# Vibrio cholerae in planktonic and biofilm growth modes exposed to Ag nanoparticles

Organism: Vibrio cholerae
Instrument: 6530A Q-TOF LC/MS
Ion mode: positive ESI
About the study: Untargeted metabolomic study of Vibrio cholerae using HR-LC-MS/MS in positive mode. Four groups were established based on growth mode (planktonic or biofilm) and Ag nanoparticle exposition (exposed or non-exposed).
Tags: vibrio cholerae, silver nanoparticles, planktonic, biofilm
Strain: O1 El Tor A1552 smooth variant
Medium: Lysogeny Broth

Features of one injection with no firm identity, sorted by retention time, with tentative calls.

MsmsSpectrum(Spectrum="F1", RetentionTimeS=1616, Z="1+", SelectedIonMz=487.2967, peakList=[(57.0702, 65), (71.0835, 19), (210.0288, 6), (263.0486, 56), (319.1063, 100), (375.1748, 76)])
Composition C29H44O4P+; not identified further.

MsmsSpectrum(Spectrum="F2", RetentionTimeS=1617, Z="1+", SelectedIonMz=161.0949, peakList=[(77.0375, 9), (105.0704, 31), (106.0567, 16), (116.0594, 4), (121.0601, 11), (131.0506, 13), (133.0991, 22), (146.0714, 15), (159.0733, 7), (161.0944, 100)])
Neutral losses: CO to 133.0991. Small ions: 105.0704 C8H9+. Formula: undetermined. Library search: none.

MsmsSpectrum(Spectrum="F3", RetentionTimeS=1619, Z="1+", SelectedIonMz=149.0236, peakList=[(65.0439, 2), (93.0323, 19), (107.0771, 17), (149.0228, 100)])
Ion formula probably C8H5O3+. (p = 0.89).
Fragment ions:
- 93.0323 C6H5O+ (C2O2 lost)
- 149.0228 C8H5O3+ (precursor)

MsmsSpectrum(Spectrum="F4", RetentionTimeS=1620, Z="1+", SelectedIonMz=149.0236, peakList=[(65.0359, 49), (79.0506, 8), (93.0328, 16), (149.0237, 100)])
Ion formula probably C8H5O3+. Possibly formed in the source.

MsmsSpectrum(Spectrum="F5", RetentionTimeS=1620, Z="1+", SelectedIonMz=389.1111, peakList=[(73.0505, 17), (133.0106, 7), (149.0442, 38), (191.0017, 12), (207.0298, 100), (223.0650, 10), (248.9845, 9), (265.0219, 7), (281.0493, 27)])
Likely siloxane background ion. (p = 0.95)

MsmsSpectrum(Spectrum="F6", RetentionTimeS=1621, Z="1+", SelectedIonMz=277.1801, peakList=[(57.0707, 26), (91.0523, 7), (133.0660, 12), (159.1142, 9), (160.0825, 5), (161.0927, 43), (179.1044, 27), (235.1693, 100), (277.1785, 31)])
Composition C17H25O3+; not identified further. This scan alone may not settle the call. (p = 0.96).
Structure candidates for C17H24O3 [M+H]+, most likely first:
- CC(=O)OC=C1C=C(C(C)(C)C)C(=O)C(C(C)(C)C)=C1, p=24%
- (3,6-ditert-butyl-2-formylphenyl) acetate, CC(=O)Oc1c(C(C)(C)C)ccc(C(C)(C)C)c1C=O, p=3%
- none of these, p=73%
Fragment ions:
- 57.0707 C4H9+
- 133.0660 C9H9O+
- 235.1693 C15H23O2+ (C2H2O lost)
- 277.1785 C17H25O3+ (precursor)

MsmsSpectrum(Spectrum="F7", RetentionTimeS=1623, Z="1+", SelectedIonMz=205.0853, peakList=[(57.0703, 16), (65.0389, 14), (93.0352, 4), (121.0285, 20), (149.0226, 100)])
Tentatively Monobutyl phthalate, CCCCOC(=O)c1ccccc1C(=O)O (C12H14O4, [M+H-H2O]+). Class: Benzene and substituted derivatives. (p = 0.69).
Structure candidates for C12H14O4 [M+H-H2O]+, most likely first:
- Monobutyl phthalate, CCCCOC(=O)c1ccccc1C(=O)O, p=69%
- none of these, p=31%
Fragment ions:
- 57.0703 C4H9+
- 65.0389 C5H5+
- 121.0285 C7H5O2+ (C5H8O lost)
- 149.0226 C8H5O3+ (C4H8 lost)

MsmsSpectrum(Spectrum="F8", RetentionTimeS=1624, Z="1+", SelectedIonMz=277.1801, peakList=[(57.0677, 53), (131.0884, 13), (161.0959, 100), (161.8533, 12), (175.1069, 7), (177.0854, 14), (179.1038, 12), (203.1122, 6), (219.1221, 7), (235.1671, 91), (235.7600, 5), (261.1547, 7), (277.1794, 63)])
Composition C17H25O3+; not identified further. This scan alone may not settle the call.

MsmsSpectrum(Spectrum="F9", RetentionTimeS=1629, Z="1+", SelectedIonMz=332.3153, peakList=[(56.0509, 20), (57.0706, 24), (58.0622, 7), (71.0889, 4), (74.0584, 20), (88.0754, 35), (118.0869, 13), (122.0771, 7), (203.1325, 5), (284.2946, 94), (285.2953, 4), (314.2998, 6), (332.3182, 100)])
Composition C19H42NO3+; not identified further. This scan alone may not settle the call. (p = 0.91).
Fragment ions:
- 57.0706 C4H9+
- 88.0754 C4H10NO+
- 118.0869 C5H12NO2+
- 284.2946 C18H38NO+ (CH4O2 lost)
- 332.3182 C19H42NO3+ (precursor)

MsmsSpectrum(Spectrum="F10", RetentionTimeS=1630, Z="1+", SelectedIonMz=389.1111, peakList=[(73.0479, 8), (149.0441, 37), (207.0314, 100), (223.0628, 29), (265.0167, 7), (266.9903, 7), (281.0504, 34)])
Likely siloxane background ion. (p = 0.95)

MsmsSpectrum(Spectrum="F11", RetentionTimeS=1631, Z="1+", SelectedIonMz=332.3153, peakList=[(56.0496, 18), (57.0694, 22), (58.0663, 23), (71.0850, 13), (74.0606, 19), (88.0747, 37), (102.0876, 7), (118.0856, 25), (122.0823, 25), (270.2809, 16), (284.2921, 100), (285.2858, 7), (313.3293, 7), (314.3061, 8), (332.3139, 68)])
Composition C19H42NO3+; not identified further. (p = 0.97).
Structure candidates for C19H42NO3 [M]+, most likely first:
- CCCCCCCCCCCCCCC[N+](O)(CCO)CCO (in silico), p=14%
- none of these, p=86%
Fragment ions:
- 56.0496 C3H6N+
- 57.0694 C4H9+
- 58.0663 C3H8N+
- 71.0850 C5H11+
- 74.0606 C3H8NO+
- 88.0747 C4H10NO+
- 118.0856 C5H12NO2+
- 122.0823 C4H12NO3+
- 270.2809 C17H36NO+ (C2H6O2 lost)
- 314.3061 C19H40NO2+ (H2O lost)
- 332.3139 C19H42NO3+ (precursor)

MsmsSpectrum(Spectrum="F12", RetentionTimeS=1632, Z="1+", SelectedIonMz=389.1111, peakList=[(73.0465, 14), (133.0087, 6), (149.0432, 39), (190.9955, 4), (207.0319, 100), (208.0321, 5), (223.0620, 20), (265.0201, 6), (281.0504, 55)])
Likely siloxane background ion. (p = 0.95)

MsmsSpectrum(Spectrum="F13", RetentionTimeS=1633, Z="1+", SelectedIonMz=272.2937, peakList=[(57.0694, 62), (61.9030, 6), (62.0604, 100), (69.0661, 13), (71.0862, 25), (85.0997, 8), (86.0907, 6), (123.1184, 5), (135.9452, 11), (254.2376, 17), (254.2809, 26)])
Neutral losses: H2O to 254.2809. Formula candidates: C17H38NO+, score 0.83. Top candidate: [M+H]+ of C17H37NO. Assuming C17H38NO+: main product ions: 71.0862 C5H11+, 62.0604 C2H8NO+, 57.0694 C4H9+. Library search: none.

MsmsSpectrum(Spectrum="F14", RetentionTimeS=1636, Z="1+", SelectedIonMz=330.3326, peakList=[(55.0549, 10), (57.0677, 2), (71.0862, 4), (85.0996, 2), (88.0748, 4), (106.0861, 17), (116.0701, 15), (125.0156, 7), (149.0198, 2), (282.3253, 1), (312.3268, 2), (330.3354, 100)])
Small ions: 116.0701 C5H10NO2+, 106.0861 C4H12NO2+, 88.0748 C4H10NO+, 71.0862 C5H11+, 55.0549 C4H7+. Formula: undetermined. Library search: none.

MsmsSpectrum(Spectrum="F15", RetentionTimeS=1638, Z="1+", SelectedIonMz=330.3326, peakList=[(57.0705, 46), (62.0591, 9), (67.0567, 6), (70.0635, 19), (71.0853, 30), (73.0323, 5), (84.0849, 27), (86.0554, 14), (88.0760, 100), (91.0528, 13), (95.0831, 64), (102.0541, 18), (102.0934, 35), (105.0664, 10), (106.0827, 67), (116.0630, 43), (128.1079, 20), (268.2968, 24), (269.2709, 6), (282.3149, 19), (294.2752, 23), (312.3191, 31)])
Small ions: 128.1079 C7H14NO+, 102.0541 C4H8NO2+, 88.0760 C4H10NO+, 71.0853 C5H11+, 62.0591 C2H8NO+, 57.0705 C4H9+. Formula: undetermined. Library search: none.

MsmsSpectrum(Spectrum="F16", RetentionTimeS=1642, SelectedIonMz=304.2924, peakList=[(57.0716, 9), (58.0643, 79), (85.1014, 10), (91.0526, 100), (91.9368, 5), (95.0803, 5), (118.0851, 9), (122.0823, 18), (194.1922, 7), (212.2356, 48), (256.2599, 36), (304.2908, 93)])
Small ions: 118.0851 C5H12NO2+, 85.1014 C6H13+, 58.0643 C3H8N+. Formula: undetermined. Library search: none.

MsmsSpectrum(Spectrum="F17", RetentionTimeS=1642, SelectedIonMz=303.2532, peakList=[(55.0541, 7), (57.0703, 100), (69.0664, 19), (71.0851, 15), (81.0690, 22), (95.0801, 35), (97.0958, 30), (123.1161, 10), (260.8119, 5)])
C17H35O4+; most likely C17H34O4 as [M+H]+. No structure assigned. This scan alone may not settle the call. (p = 0.83).
Fragment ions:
- 55.0541 C4H7+
- 57.0703 C4H9+
- 71.0851 C5H11+
- 81.0690 C6H9+
- 123.1161 C9H15+

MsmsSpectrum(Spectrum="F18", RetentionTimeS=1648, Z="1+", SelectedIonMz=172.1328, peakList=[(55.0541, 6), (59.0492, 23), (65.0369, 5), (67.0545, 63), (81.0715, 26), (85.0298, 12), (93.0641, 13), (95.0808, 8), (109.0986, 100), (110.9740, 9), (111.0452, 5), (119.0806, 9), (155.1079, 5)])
Ion formula probably C9H18NO2+. Another ion of the same compound would help confirm this. Much of the strong signal is not assigned to this ion.

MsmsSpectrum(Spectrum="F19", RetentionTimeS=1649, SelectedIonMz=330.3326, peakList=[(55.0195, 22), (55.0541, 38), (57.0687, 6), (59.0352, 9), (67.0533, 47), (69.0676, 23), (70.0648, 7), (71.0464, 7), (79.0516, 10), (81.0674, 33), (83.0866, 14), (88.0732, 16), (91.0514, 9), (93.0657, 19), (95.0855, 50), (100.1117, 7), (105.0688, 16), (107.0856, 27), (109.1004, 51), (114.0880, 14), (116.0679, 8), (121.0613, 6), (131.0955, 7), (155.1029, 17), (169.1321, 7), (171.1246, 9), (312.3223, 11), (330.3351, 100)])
Neutral losses: H2O to 312.3223. Small ions: 107.0856 C8H11+, 100.1117 C6H14N+, 95.0855 C7H11+, 83.0866 C6H11+, 70.0648 C4H8N+, 57.0687 C4H9+, 55.0541 C4H7+. Formula: undetermined. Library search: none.
